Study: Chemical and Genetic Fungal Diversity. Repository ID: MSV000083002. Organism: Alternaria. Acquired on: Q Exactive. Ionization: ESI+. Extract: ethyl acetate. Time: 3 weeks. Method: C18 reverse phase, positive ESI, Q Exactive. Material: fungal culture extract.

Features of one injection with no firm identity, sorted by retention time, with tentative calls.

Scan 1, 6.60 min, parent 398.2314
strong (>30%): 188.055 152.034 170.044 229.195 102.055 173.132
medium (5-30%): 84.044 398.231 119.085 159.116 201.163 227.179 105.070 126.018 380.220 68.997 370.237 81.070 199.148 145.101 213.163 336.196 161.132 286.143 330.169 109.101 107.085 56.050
Likely formula C24H31NO4 ([M+H]+, ion C24H32NO4+). Likely class: Pyrrolines.
Chance of each structure for C24H31NO4 [M+H]+: 0.15 Altercrasin E, CC=CC1C=C2C=CC3CC(C)CCC3C2(C)C(=O)C12C(=O)NC(C(C)O)C2=O; 0.10 CC=CC=CC1C=CC2CC(C)C=CC2C1(C)C(O)=C1C(=O)NC(C(C)O)C1=O (in silico); 0.75 other
Fragment ions: 398.231: C24H32NO4+ (precursor); 370.237: C23H32NO3+; 336.196: C22H26NO2+; 330.169: C19H24NO4+; 286.143: C17H20NO3+; 229.195: C17H25+; 227.179: C17H23+; 213.163: C16H21+; 201.163: C15H21+; 199.148: C15H19+; 173.132: C13H17+; 170.044: C7H8NO4+; 161.132: C12H17+; 159.116: C12H15+; 152.034: C7H6NO3+; 145.101: C11H13+; 126.018: C5H4NO3+; 119.085: C9H11+; 109.101: C8H13+; 107.085: C8H11+; 105.070: C8H9+; 102.055: C4H8NO2+; 84.044: C4H6NO+; 81.070: C6H9+; 68.997: C3HO2+; 56.050: C3H6N+

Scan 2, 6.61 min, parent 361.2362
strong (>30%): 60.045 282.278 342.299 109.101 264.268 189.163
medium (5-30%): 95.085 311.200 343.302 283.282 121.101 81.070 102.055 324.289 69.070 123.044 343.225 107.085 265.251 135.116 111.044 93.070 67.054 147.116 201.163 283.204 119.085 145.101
Likely formula C22H32O4 ([M+H]+, ion C22H33O4+).
Chance of each structure for C22H32O4 [M+H]+: 0.18 Guignardone Y, COC1CC(O)C2=C(CC3C(C(C)=CCC=C(C)C)CCC3(C)O2)C1=O; 0.82 other
Fragment ions: 343.225: C22H31O3+; 311.200: C21H27O2+; 283.204: C20H27O+; 201.163: C15H21+; 189.163: C14H21+; 147.116: C11H15+; 145.101: C11H13+; 135.116: C10H15+; 123.044: C7H7O2+; 121.101: C9H13+; 119.085: C9H11+; 111.044: C6H7O2+; 109.101: C8H13+; 107.085: C8H11+; 95.085: C7H11+; 93.070: C7H9+; 81.070: C6H9+; 69.070: C5H9+; 67.054: C5H7+

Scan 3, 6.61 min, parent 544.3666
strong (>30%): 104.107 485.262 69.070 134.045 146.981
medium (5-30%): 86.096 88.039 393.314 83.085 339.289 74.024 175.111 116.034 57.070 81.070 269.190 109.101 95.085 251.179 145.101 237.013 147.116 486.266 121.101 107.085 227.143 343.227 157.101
Best ion formula, uncertain: C25H54NO11+. The call may need more than this one scan.
Fragment ions: 269.190: C19H25O+; 251.179: C19H23+; 227.143: C16H19O+; 175.111: C12H15O+; 157.101: C12H13+; 147.116: C11H15+; 145.101: C11H13+; 121.101: C9H13+; 109.101: C8H13+; 107.085: C8H11+; 95.085: C7H11+; 83.085: C6H11+; 81.070: C6H9+; 69.070: C5H9+; 57.070: C4H9+

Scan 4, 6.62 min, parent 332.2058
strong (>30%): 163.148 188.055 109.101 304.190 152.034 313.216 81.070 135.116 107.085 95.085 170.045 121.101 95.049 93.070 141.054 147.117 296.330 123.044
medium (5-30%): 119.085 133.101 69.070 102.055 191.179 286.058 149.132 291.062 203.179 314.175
Best ion formula, uncertain: C16H30NO6+. The call may need more than this one scan.
Fragment ions: 203.179: C15H23+; 191.179: C14H23+; 188.055: C7H10NO5+; 170.045: C7H8NO4+; 163.148: C12H19+; 152.034: C7H6NO3+; 149.132: C11H17+; 147.117: C11H15+; 141.054: C7H9O3+; 135.116: C10H15+; 133.101: C10H13+; 123.044: C7H7O2+; 121.101: C9H13+; 119.085: C9H11+; 109.101: C8H13+; 107.085: C8H11+; 95.085: C7H11+; 95.049: C6H7O+; 93.070: C7H9+; 81.070: C6H9+; 69.070: C5H9+

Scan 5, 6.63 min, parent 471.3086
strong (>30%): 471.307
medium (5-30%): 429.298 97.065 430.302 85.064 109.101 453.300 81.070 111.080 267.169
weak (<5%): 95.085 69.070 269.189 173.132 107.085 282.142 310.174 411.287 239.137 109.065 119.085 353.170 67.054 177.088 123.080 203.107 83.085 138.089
Ion formula C29H43O5+; adduct and structure open. A better scan would help confirm this.
Fragment ions: 471.307: C29H43O5+ (precursor); 453.300: C29H41O4+; 429.298: C27H41O4+; 411.287: C27H39O3+; 269.189: C19H25O+; 203.107: C13H15O2+; 173.132: C13H17+; 123.080: C8H11O+; 119.085: C9H11+; 111.080: C7H11O+; 109.101: C8H13+; 109.065: C7H9O+; 107.085: C8H11+; 97.065: C6H9O+; 95.085: C7H11+; 85.064: C5H9O+; 83.085: C6H11+; 81.070: C6H9+; 69.070: C5H9+; 67.054: C5H7+

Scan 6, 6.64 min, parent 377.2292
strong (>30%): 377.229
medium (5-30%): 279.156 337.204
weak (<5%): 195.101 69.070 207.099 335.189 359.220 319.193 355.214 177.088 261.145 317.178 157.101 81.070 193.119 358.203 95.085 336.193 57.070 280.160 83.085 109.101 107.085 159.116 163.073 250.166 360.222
Likely formula C20H34O5 ([M+Na]+, ion C20H34NaO5+).
Chance of each structure for C20H34O5 [M+Na]+: 0.07 CCC1OC(=O)C(C)=CC(C)C(O)C(C)CCC(=O)C(C)C(O)C1C; 0.06 CCC1OC(=O)C(C)C(O)C(C)C(O)C(C)CCC(=O)C(C)=CC1C; 0.87 other
Fragment ions: 377.229: C20H34NaO5+ (precursor); 279.156: C14H24NaO4+; 261.145: C14H22NaO3+; 207.099: C10H16NaO3+; 195.101: C11H15O3+; 193.119: C10H18NaO2+; 177.088: C9H14NaO2+; 163.073: C8H12NaO2+; 159.116: C12H15+; 157.101: C12H13+; 109.101: C8H13+; 107.085: C8H11+; 95.085: C7H11+; 83.085: C6H11+; 81.070: C6H9+; 69.070: C5H9+; 57.070: C4H9+

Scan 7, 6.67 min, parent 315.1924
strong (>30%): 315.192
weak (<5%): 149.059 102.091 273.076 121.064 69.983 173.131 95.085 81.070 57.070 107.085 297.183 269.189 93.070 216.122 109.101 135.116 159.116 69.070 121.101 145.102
Likely formula C18H28O3 ([M+Na]+, ion C18H28NaO3+).
Fragment ions: 315.192: C18H28NaO3+ (precursor); 159.116: C12H15+; 149.059: C9H9O2+; 145.102: C11H13+; 135.116: C10H15+; 121.101: C9H13+; 121.064: C8H9O+; 109.101: C8H13+; 107.085: C8H11+; 95.085: C7H11+; 93.070: C7H9+; 81.070: C6H9+; 69.070: C5H9+; 57.070: C4H9+

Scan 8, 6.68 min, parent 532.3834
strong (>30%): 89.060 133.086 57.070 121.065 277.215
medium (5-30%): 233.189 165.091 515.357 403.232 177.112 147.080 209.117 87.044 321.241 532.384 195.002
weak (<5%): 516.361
Likely CC(C)(C)CC(C)(C)c1ccc(OCCOCCOCCOCCOCCOCCOCCO)cc1 (C28H50O8, [M+NH4]+).
Chance of each structure for C28H50O8 [M+NH4]+: 0.77 CC(C)(C)CC(C)(C)c1ccc(OCCOCCOCCOCCOCCOCCOCCO)cc1; 0.23 other
Fragment ions: 532.384: C28H54NO8+ (precursor); 515.357: C28H51O8+; 403.232: C20H35O8+ (*c1ccc(OCCOCCOCCOCCOCCOCCOCCO)cc1); 277.215: C18H29O2+ (*CCOCCOc1ccc(C(C)(C)CC(C)(C)C)cc1); 233.189: C16H25O+ (*CCOc1ccc(C(C)(C)CC(C)(C)C)cc1); 209.117: C12H17O3+; 165.091: C10H13O2+; 147.080: C10H11O+; 121.065: C8H9O+; 87.044: C4H7O2+; 57.070: C4H9+ (*C(C)(C)C)
